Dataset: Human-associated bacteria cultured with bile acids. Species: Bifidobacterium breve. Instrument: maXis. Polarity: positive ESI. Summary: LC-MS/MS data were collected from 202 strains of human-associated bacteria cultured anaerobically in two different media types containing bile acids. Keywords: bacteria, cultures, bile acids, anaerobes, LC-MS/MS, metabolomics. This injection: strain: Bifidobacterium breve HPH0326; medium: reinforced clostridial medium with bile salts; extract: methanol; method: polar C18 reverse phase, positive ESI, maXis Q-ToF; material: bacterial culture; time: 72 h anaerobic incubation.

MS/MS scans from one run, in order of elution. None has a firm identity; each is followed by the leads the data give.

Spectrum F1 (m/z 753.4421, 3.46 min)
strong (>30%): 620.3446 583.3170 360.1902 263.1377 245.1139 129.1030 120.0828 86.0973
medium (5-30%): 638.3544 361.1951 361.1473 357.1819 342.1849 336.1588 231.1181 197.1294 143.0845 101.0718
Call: Fragments with one fitting formula: 129.1030 C6H13N2O+, 101.0718 C4H9N2O+, 86.0973 C5H12N+. Commonly read as 86.0973 (leucine or isoleucine immonium), though other structures fit.

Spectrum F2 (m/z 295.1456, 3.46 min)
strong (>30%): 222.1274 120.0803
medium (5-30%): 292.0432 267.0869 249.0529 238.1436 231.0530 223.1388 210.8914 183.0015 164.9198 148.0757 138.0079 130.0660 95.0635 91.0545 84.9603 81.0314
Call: C18H19N2O2+; most likely C18H18N2O2 as [M+H]+. No structure assigned. This scan alone may not settle the call.
Peaks: 91.0545: C7H7+; 120.0803: C8H10N+; 130.0660: C9H8N+; 148.0757: C9H10NO+; 222.1274: C16H16N+ (loss of C2H3NO2)

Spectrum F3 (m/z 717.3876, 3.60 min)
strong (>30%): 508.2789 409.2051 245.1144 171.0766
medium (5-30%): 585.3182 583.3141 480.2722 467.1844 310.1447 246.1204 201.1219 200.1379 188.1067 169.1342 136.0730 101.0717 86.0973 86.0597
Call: Fragments with one fitting formula: 169.1342 C9H17N2O+, 101.0717 C4H9N2O+, 86.0973 C5H12N+, 86.0597 C4H8NO+. Commonly read as 86.0973 (leucine or isoleucine immonium), though other structures fit.

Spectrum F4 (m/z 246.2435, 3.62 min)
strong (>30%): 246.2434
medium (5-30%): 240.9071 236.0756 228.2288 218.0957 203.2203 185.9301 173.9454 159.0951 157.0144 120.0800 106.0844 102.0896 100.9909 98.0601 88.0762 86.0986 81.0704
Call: Tentative composition C14H32NO2+.

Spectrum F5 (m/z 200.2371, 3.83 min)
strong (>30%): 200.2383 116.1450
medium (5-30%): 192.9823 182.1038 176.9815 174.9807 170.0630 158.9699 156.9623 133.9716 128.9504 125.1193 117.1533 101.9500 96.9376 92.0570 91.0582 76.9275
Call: The ion is C13H30N+. This scan alone may not settle the call. Some main peaks are unassigned, so the spectrum may be mixed.

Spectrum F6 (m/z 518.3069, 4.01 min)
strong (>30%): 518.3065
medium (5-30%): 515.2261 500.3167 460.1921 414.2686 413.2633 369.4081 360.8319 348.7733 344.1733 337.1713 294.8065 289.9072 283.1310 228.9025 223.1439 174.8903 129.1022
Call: Not annotated.

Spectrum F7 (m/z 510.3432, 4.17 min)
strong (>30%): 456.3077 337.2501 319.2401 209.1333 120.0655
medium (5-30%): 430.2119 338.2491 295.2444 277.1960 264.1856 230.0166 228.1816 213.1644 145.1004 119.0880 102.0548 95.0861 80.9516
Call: The ion is C28H48NO7+.

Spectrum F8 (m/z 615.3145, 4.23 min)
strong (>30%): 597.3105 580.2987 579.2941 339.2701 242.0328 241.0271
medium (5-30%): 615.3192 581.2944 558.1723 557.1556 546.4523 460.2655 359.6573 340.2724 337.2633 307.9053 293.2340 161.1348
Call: Tentative composition C32H48NaO10+.
Peaks: 339.2701: C24H35O+; 615.3192: C32H48NaO10+ (precursor)

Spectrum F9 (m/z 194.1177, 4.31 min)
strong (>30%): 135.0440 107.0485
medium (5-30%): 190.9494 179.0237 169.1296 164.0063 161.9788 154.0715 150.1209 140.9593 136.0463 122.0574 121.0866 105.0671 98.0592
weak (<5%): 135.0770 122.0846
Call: The ion is C11H16NO2+. This scan alone may not settle the call.
Possible structures for C11H16NO2 [M]+ (probability): 24% (4-carboxyphenyl)methyl-trimethylazanium, C[N+](C)(C)Cc1ccc(C(=O)O)cc1; 76% other
Peaks: 98.0592: C5H8NO+ (loss of C6H8O); 107.0485: C7H7O+ (loss of C4H9NO); 135.0440: C8H7O2+ (loss of C3H9N)

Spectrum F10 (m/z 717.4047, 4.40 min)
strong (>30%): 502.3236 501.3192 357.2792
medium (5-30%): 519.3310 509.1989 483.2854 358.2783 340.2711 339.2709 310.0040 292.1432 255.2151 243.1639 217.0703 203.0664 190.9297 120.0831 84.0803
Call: Fragments with one fitting formula: 84.0803 C5H10N+.

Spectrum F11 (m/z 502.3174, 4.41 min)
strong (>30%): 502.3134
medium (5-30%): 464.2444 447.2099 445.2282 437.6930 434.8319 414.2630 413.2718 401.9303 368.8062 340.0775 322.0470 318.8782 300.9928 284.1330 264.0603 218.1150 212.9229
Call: Tentative composition C27H45NNaO6+. This scan alone may not settle the call.

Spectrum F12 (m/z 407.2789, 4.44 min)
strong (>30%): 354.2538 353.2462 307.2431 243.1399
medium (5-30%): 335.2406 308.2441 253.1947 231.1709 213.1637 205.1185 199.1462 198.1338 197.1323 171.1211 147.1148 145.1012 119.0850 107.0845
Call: C24H39O5+; most likely C24H38O5 as [M+H]+. No structure assigned.

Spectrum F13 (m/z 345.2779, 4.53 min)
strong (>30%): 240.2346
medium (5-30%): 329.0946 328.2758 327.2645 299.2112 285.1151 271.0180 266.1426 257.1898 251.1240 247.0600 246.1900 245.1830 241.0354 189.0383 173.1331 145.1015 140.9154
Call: Fragments with one fitting formula: 173.1331 C13H17+, 145.1015 C11H13+.

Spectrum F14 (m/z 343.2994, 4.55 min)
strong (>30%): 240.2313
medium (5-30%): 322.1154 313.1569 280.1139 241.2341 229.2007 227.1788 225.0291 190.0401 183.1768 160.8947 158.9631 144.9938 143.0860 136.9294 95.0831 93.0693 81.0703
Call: Fragments with one fitting formula: 143.0860 C11H11+, 93.0693 C7H9+, 81.0703 C6H9+.

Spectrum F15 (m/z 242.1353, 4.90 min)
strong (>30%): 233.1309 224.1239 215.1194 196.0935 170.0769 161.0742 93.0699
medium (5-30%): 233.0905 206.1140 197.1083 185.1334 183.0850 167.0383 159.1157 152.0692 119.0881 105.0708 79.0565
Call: Losses from the precursor: H2O to 224.1239, 2 H2O to 206.1140, C2H6O to 196.0935.
